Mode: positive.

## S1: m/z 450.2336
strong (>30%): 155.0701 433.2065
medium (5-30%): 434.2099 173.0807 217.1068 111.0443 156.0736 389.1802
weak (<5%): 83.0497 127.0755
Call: [M+NH4]+ of C20H32O10, probably 1,4,7,14,17,20-hexaoxacyclohexacosane-8,13,21,26-tetrone, O=C1CCCCC(=O)OCCOCCOC(=O)CCCCC(=O)OCCOCCO1. Likely class: Carboxylic acids and derivatives. Retention 10.1 min.
Possible structures for C20H32O10 [M+NH4]+ (probability): 0.74 1,4,7,14,17,20-hexaoxacyclohexacosane-8,13,21,26-tetrone, O=C1CCCCC(=O)OCCOCCOC(=O)CCCCC(=O)OCCOCCO1; 0.26 none of these

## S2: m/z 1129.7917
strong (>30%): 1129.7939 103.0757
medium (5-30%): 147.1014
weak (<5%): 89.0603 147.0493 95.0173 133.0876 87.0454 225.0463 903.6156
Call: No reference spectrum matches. No formula scored well. By mass alone: 89.0603 C4H9O2+, 87.0454 C4H7O2+. Retention 10.4 min.

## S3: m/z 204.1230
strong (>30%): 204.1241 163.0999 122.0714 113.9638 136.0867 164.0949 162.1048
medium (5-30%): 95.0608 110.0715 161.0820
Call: Peaks explained: 136.0867 C7H10N3+, 122.0714 C6H8N3+, 110.0715 C5H8N3+, 95.0608 C5H7N2+. The ion is C10H14N5+. Retention 10.6 min.

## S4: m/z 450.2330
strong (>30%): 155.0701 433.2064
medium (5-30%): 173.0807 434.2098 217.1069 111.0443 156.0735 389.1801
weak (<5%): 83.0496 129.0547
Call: [M+NH4]+ of C20H32O10, probably 1,4,7,14,17,20-hexaoxacyclohexacosane-8,13,21,26-tetrone, O=C1CCCCC(=O)OCCOCCOC(=O)CCCCC(=O)OCCOCCO1. Likely class: Carboxylic acids and derivatives. Retention 10.8 min.
Possible structures for C20H32O10 [M+NH4]+ (probability): 0.74 1,4,7,14,17,20-hexaoxacyclohexacosane-8,13,21,26-tetrone, O=C1CCCCC(=O)OCCOCCOC(=O)CCCCC(=O)OCCOCCO1; 0.26 none of these

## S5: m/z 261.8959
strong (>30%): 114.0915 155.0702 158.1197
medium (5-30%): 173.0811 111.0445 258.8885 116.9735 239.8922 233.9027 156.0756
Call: Reads as inorganic or metal-containing ion. This scan alone may not settle the call. Retention 10.9 min.

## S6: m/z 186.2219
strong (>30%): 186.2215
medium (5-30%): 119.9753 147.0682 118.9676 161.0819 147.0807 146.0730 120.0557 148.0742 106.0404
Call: Ion formula probably C12H28N+. May be an in-source fragment. Retention 10.6 min.

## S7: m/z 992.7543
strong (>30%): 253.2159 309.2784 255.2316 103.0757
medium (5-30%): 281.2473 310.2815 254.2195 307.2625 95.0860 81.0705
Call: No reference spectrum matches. No formula scored well. By mass alone: 95.0860 C7H11+, 81.0705 C6H9+. Retention 10.5 min.

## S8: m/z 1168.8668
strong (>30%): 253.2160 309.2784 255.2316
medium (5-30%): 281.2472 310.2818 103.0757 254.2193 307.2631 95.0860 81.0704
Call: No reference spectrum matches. No formula scored well. By mass alone: 95.0860 C7H11+, 81.0704 C6H9+. Retention 10.4 min.

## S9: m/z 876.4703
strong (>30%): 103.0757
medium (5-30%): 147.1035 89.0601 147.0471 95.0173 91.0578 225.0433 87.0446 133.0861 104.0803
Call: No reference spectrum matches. No formula scored well. By mass alone: 89.0601 C4H9O2+, 87.0446 C4H7O2+. Retention 10.2 min.

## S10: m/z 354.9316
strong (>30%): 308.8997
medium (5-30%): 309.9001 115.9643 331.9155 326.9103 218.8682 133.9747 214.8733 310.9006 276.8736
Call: Reads as inorganic or metal-containing ion. Retention 10.9 min.

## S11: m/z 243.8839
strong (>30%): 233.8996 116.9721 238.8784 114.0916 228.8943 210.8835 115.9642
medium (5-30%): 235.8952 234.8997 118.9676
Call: Reads as inorganic or metal-containing ion. Retention 10.9 min.

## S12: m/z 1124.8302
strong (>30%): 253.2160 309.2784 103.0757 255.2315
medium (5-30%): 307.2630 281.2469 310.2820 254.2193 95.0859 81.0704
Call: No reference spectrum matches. No formula scored well. By mass alone: 95.0859 C7H11+, 81.0704 C6H9+. Retention 10.5 min.

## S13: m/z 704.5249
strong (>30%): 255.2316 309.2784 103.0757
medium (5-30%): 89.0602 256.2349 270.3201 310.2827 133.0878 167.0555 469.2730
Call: Ion formula probably C38H75NO8P+. Retention 10.8 min.
Possible structures for C38H71O8P [M+NH4]+ (probability): 0.11 CCCCC=CCCCCCCCCCC(=O)OC(COC(=O)CCCCCCCCCC=CCCCCCC)COP(=O)(O)OC; 0.04 CCCCCC=CCC=CCCCCCCCCCC(=O)OC(COC(=O)CCCCCCCCCCCCC)COP(=O)(O)OC; 0.85 none of these

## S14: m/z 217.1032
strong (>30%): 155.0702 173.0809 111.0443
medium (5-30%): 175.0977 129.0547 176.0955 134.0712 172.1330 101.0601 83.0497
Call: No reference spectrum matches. No formula scored well. Retention 10.7 min.

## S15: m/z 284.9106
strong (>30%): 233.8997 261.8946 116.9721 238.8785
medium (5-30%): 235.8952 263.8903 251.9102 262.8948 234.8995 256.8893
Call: Reads as inorganic or metal-containing ion. Retention 10.9 min.

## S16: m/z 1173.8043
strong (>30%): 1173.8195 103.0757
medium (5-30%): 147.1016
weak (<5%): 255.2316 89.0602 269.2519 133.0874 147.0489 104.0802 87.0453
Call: Fragments: 147.1016 C7H15O3+, 103.0757 C5H11O2+. Ion formula probably C58H118NaO21+. Retention 10.4 min.

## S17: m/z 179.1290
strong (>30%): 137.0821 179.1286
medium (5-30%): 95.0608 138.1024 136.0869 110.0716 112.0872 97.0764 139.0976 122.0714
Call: The ion is C9H15N4+. This scan alone may not settle the call. Retention 10.7 min.

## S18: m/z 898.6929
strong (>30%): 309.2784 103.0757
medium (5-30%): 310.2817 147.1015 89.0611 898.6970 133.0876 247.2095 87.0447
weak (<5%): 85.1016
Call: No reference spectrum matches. No formula scored well. By mass alone: 89.0611 C4H9O2+, 87.0447 C4H7O2+. Retention 10.7 min.

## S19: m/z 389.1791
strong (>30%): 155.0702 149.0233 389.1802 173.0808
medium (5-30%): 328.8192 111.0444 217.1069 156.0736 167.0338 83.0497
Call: Peaks explained: 149.0233 C8H5O3+, 111.0444 C6H7O2+. [M+H]+ of C18H28O9; best candidate, uncertain: 1,4,7,14,17-pentaoxacyclotricosane-8,13,18,23-tetrone, O=C1CCCCC(=O)OCCOC(=O)CCCCC(=O)OCCOCCO1. Retention 10.9 min.
Possible structures for C18H28O9 [M+H]+ (probability): 0.64 1,4,7,14,17-pentaoxacyclotricosane-8,13,18,23-tetrone, O=C1CCCCC(=O)OCCOC(=O)CCCCC(=O)OCCOCCO1; 0.36 none of these

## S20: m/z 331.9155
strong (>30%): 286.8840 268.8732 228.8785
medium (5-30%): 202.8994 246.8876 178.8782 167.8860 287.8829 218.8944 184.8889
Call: Reads as inorganic or metal-containing ion. Retention 10.9 min.

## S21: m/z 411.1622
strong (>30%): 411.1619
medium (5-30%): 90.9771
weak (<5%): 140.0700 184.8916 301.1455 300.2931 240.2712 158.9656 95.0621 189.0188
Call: Ion formula probably C18H28NaO9+. Another ion of the same compound would help confirm this. Retention 10.8 min.

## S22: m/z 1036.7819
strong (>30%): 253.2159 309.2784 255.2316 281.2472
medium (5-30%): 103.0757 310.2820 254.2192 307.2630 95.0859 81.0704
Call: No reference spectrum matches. No formula scored well. By mass alone: 95.0859 C7H11+, 81.0704 C6H9+. Retention 10.5 min.

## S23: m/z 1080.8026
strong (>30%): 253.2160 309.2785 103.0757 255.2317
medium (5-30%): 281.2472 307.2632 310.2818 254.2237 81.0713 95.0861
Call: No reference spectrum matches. No formula scored well. By mass alone: 95.0861 C7H11+, 81.0713 C6H9+. Retention 10.6 min.

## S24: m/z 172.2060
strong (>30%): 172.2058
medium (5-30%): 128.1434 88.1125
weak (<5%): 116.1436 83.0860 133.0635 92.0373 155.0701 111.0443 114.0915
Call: C11H26N+; most likely C11H25N as [M+H]+. No structure assigned. Likely class: Organonitrogen compounds. Retention 10.8 min.

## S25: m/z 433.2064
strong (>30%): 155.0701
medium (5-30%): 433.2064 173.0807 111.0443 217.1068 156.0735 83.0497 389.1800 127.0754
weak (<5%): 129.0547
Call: [M+H]+ of C20H32O10; best candidate, uncertain: 1,4,7,14,17,20-hexaoxacyclohexacosane-8,13,21,26-tetrone, O=C1CCCCC(=O)OCCOCCOC(=O)CCCCC(=O)OCCOCCO1. Likely class: Carboxylic acids and derivatives. Retention 10.9 min.
Possible structures for C20H32O10 [M+H]+ (probability): 0.67 1,4,7,14,17,20-hexaoxacyclohexacosane-8,13,21,26-tetrone, O=C1CCCCC(=O)OCCOCCOC(=O)CCCCC(=O)OCCOCCO1; 0.33 none of these

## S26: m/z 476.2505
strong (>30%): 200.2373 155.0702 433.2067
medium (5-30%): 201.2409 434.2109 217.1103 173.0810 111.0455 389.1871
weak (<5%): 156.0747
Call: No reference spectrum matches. Ranked ion formulas (unconfirmed): C22H38NO10+ 0.40. By mass alone: 111.0455 C6H7O2+. Retention 10.4 min.

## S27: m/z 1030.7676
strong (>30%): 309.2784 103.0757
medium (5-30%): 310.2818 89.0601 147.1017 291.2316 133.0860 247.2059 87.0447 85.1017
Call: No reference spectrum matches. No formula scored well. By mass alone: 89.0601 C4H9O2+, 87.0447 C4H7O2+, 85.1017 C6H13+. Retention 10.5 min.

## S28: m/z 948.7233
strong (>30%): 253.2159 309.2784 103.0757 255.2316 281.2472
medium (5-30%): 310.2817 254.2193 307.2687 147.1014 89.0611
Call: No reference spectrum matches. No formula scored well. By mass alone: 89.0611 C4H9O2+. Retention 10.6 min.

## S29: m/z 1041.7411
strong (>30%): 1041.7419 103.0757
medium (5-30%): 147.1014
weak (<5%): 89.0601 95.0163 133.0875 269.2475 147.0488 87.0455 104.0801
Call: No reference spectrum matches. No formula scored well. By mass alone: 89.0601 C4H9O2+, 87.0455 C4H7O2+. Retention 10.5 min.

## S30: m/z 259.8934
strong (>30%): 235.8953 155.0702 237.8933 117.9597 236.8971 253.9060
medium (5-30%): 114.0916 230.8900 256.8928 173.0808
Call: Reads as inorganic or metal-containing ion. Retention 10.9 min.

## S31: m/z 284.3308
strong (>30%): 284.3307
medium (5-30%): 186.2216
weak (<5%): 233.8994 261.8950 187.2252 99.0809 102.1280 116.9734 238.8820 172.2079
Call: Ion formula probably C19H42N+. This scan alone may not settle the call. Retention 10.4 min.

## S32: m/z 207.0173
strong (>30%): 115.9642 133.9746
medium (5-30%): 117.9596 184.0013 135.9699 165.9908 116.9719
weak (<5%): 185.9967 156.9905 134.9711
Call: Reads as inorganic or metal-containing ion. Retention 10.9 min.

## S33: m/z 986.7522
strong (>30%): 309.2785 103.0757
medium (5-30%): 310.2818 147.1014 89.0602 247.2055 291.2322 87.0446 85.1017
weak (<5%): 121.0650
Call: Ion formula probably C55H104NO13+. Retention 10.5 min.
Possible structures for C55H100O13 [M+NH4]+ (probability): 0.17 CCCCCCCCC=CCCCCCCCC(=O)OCCOCCOCCOCCOCCOCCOCCOCCOCCOCCOCCOc1ccc(CCCCCCCCC)cc1 (in silico); 0.83 none of these

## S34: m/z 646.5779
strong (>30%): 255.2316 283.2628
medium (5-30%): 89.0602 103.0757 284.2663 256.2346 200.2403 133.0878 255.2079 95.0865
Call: Reads as inorganic or metal-containing ion. This scan alone may not settle the call. Retention 10.7 min.

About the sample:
Organism or sample type: Homo sapiens
Mass spectrometer: Q Exactive
Study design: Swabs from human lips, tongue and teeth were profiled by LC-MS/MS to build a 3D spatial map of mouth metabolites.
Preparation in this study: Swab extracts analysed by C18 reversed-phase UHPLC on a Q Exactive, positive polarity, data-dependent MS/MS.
Method: C18 RP-UHPLC, Q Exactive, positive mode
Material: mouth swab
Project: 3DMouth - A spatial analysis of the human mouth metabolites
